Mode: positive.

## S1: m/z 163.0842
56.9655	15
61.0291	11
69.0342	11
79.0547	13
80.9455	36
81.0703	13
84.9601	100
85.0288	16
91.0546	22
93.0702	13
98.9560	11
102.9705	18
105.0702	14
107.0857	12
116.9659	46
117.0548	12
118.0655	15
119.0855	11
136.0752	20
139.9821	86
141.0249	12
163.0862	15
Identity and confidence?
Low-mass fragments fit 117.0548 C5H9O3+, 93.0702 C7H9+, 81.0703 C6H9+, 79.0547 C6H7+, 69.0342 C4H5O+. Formula: undetermined. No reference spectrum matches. Elutes at 1.9 min.

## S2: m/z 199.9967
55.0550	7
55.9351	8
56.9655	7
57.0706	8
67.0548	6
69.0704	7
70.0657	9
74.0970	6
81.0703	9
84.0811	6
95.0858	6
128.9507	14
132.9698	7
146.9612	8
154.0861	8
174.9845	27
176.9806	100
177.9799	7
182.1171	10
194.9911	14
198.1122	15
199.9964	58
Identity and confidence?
Probably not a sample metabolite as such: iron adduct ion, FeC2H9N4O2Na+. Elutes at 1.9 min.

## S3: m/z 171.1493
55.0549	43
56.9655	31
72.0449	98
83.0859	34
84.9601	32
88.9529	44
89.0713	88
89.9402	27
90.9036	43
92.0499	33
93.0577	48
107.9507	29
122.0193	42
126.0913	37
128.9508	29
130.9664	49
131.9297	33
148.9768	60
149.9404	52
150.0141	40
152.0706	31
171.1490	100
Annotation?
Tentative composition C9H19N2O+. Elutes at 1.9 min.

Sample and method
Acquired on: Q Exactive Plus
Run type: blank
Method: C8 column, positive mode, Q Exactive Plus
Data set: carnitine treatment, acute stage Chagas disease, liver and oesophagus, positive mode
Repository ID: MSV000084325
